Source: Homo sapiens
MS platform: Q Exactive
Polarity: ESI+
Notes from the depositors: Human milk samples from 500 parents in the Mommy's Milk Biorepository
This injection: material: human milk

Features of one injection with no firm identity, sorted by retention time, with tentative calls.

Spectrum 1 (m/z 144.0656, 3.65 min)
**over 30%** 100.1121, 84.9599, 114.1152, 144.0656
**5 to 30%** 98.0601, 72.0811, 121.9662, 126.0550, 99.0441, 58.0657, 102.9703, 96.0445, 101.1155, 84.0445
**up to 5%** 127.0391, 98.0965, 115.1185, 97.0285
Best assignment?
Composition C6H10NO3+; not identified further. This ion alone may not settle the call. Much of the strong signal is not assigned to this ion.

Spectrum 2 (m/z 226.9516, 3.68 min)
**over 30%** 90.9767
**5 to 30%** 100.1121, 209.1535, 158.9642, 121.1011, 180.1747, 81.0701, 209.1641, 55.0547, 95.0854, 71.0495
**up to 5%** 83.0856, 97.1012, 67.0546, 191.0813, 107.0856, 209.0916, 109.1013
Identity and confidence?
Probably not a sample metabolite as such: salt cluster ion, C3H3O6Na4+.

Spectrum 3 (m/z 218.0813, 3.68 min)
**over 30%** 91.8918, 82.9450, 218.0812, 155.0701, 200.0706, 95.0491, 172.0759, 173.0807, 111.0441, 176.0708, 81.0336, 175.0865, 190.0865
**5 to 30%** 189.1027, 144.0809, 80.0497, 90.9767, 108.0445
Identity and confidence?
Composition C12H12NO3+; not identified further. This scan alone may not settle the call.

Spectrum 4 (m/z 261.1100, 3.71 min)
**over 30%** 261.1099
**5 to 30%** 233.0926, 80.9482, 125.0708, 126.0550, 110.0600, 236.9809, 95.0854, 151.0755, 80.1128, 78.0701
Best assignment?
Composition C13H18NaO4+; not identified further. This ion alone may not settle the call.

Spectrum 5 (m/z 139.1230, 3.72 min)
**over 30%** 139.1230 [C8H15N2+ (precursor)]
**5 to 30%** 122.0600, 74.0967 [C4H12N+ loss of C4H3N], 94.0652 [C6H8N+ loss of C2H7N], 121.0760, 70.0655 [C4H8N+ loss of C4H7N], 97.0761 [C5H9N2+ loss of C3H6], 98.0965 [C6H12N+ loss of C2H3N], 111.0918 [C6H11N2+ loss of C2H4], 111.9685, 81.0337
**up to 5%** 97.0649, 116.9718, 96.0809 [C6H10N+ loss of C2H5N], 83.0493, 113.9638, 112.0995, 121.0396
Identity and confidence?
Tentative composition C8H15N2+.

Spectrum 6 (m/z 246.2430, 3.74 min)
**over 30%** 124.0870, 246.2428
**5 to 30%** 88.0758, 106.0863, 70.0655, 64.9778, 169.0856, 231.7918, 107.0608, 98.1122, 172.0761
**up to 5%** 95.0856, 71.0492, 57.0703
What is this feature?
Tentative composition C14H32NO2+.

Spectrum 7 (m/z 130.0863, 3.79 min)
**over 30%** 130.0863 [C6H12NO2+ (precursor)], 84.0810 [C5H10N+ loss of CH2O2], 88.9527, 112.0757 [C6H10NO+ loss of H2O], 88.0759 [C4H10NO+ loss of C2H2O], 84.0446 [C4H6NO+ loss of C2H6O]
**5 to 30%** 74.0967 [C4H12N+ loss of C2O2], 87.0042, 86.0602 [C4H8NO+ loss of C2H4O], 60.0448 [C2H6NO+ loss of C4H6O], 102.0913 [C5H12NO+ loss of CO], 113.9640, 86.0965 [C5H12N+ loss of CO2], 83.0493 [C5H7O+ loss of CH5NO], 82.0654 [C5H8N+ loss of CH4O2], 57.0704 [C4H9+ loss of C2H3NO2], 55.0548 [C4H7+ loss of C2H5NO2], 67.0546 [C5H7+ loss of CH5NO2]
Annotation?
Likely formula C6H11NO2 ([M+H]+, ion C6H12NO2+).

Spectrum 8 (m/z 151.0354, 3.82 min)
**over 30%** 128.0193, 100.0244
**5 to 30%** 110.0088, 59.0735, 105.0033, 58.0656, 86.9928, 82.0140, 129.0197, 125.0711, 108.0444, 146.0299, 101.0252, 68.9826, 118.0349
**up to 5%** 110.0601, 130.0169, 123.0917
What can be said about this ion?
Probably not a sample metabolite as such: magnesium adduct ion, MgC5H7N2O2+. This scan alone may not settle the call.

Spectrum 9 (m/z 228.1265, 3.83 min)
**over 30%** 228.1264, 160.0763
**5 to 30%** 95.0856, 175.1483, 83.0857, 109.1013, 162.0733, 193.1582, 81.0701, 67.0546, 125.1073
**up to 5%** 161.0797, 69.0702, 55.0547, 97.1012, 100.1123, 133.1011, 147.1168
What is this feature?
By mass alone: 147.1168 C11H15+, 133.1011 C10H13+, 125.1073 C7H13N2+, 109.1013 C8H13+, 100.1123 C6H14N+, 97.1012 C7H13+, 95.0856 C7H11+, 83.0857 C6H11+, 81.0701 C6H9+, 69.0702 C5H9+, 67.0546 C5H7+, 55.0547 C4H7+. Ranked ion formulas (unconfirmed): C11H19ClN3+ (76% of fragment height).

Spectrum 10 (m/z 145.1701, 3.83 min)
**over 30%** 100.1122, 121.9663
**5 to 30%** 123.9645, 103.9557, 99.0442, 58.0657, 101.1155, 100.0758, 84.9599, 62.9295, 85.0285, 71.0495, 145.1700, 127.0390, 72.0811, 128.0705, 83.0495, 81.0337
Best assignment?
Likely formula C8H20N2 ([M+H]+, ion C8H21N2+). Much of the strong signal is not assigned to this ion.

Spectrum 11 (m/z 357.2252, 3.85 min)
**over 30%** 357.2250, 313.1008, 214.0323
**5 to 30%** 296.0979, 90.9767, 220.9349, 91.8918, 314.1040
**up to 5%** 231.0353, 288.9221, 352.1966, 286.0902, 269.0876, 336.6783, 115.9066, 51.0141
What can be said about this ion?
Tentative composition C17H34NaO6+. This ion alone may not settle the call. Much of the strong signal is not assigned to this ion.

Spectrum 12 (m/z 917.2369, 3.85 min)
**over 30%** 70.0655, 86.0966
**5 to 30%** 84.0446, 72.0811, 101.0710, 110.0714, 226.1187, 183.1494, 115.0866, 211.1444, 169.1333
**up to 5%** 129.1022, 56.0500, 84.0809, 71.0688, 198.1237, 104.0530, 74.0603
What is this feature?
By mass alone: 169.1333 C9H17N2O+, 115.0866 C5H11N2O+, 110.0714 C5H8N3+, 101.0710 C4H9N2O+, 86.0966 C5H12N+, 84.0446 C4H6NO+, 72.0811 C4H10N+, 70.0655 C4H8N+. Often a marker: 86.0966 (leucine or isoleucine immonium), 84.0446 (glutamate or glutamine fragment), 70.0655 (proline immonium); isomers are possible.

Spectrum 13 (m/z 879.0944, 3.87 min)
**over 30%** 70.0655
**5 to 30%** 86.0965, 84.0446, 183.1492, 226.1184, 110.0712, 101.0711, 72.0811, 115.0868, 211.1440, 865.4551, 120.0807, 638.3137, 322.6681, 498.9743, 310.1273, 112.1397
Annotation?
By mass alone: 120.0807 C8H10N+, 115.0868 C5H11N2O+, 110.0712 C5H8N3+, 101.0711 C4H9N2O+, 86.0965 C5H12N+, 84.0446 C4H6NO+, 72.0811 C4H10N+, 70.0655 C4H8N+. Often a marker: 86.0965 (leucine or isoleucine immonium), 84.0446 (glutamate or glutamine fragment), 70.0655 (proline immonium); isomers are possible.

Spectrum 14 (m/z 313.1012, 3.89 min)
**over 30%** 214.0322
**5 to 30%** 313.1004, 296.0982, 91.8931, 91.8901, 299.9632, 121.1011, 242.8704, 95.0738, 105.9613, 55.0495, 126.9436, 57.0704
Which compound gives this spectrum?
By mass alone: 121.1011 C9H13+, 57.0704 C4H9+. Ranked ion formulas (unconfirmed): C17H17N2O2S+ (46% of fragment height).

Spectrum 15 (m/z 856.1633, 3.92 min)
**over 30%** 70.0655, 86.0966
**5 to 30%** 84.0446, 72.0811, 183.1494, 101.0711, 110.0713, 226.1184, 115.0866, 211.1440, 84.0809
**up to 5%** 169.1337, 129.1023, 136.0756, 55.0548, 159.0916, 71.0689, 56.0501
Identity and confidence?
By mass alone: 115.0866 C5H11N2O+, 110.0713 C5H8N3+, 101.0711 C4H9N2O+, 86.0966 C5H12N+, 84.0809 C5H10N+, 84.0446 C4H6NO+, 72.0811 C4H10N+, 70.0655 C4H8N+. Often a marker: 86.0966 (leucine or isoleucine immonium), 84.0446 (glutamate or glutamine fragment), 70.0655 (proline immonium); isomers are possible.

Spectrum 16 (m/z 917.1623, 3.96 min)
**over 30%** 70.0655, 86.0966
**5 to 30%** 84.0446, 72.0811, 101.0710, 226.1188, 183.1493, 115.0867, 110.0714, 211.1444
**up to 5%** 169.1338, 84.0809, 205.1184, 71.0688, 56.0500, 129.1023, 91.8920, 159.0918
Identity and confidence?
By mass alone: 115.0867 C5H11N2O+, 110.0714 C5H8N3+, 101.0710 C4H9N2O+, 86.0966 C5H12N+, 84.0446 C4H6NO+, 72.0811 C4H10N+, 70.0655 C4H8N+. Often a marker: 86.0966 (leucine or isoleucine immonium), 84.0446 (glutamate or glutamine fragment), 70.0655 (proline immonium); isomers are possible.

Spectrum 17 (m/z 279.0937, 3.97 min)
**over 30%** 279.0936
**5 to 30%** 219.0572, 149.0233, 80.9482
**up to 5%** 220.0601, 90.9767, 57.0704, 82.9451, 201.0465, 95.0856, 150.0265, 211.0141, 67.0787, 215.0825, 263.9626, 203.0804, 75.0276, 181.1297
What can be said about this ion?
Composition C18H16OP+; not identified further.

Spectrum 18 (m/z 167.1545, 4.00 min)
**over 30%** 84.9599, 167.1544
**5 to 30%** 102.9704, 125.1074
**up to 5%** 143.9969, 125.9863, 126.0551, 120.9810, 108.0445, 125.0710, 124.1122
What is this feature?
Tentative composition C10H19N2+. This ion alone may not settle the call. Much of the strong signal is not assigned to this ion.

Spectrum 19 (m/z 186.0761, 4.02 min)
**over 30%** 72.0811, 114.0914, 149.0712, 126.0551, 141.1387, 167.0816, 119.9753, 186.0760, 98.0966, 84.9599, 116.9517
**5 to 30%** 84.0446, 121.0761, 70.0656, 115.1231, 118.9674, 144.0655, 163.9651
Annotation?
Tentative composition C8H12NO4+.

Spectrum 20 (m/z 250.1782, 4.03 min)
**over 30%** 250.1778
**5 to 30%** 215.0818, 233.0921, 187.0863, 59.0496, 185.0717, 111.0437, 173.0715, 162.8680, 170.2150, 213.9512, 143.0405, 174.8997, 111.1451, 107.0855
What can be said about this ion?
Composition C13H25NNaO2+; not identified further. This ion alone may not settle the call.

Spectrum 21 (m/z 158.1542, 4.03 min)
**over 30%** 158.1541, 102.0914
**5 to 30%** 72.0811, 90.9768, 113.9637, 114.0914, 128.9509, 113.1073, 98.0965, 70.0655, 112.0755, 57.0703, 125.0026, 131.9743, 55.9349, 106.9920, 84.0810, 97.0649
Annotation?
Likely formula C9H19NO ([M+H]+, ion C9H20NO+).

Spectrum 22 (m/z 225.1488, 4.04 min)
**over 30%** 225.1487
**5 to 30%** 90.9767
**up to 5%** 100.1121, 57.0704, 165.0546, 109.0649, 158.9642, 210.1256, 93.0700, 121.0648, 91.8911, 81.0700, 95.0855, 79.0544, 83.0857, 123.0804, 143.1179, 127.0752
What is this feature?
Likely formula C13H20O3 ([M+H]+, ion C13H21O3+).

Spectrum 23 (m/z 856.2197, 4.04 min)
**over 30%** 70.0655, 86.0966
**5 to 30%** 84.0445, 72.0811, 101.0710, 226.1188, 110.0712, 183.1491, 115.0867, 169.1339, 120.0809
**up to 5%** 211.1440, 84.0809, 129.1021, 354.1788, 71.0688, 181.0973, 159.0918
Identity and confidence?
By mass alone: 169.1339 C9H17N2O+, 120.0809 C8H10N+, 115.0867 C5H11N2O+, 110.0712 C5H8N3+, 101.0710 C4H9N2O+, 86.0966 C5H12N+, 84.0445 C4H6NO+, 72.0811 C4H10N+, 70.0655 C4H8N+. Often a marker: 86.0966 (leucine or isoleucine immonium), 84.0445 (glutamate or glutamine fragment), 70.0655 (proline immonium); isomers are possible.

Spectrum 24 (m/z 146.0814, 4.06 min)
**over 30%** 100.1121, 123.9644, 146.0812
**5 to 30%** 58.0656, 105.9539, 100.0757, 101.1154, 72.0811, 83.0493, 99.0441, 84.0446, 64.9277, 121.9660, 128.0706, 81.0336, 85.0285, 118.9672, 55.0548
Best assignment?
Tentative composition C6H12NO3+. Much of the strong signal is not assigned to this ion.

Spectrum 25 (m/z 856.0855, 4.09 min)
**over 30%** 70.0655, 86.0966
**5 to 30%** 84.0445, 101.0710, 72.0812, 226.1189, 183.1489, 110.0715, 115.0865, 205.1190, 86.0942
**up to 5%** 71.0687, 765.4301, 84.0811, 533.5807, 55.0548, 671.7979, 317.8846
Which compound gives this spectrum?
By mass alone: 115.0865 C5H11N2O+, 110.0715 C5H8N3+, 101.0710 C4H9N2O+, 86.0966 C5H12N+, 84.0445 C4H6NO+, 72.0812 C4H10N+, 70.0655 C4H8N+. Often a marker: 86.0966 (leucine or isoleucine immonium), 84.0445 (glutamate or glutamine fragment), 70.0655 (proline immonium); isomers are possible.
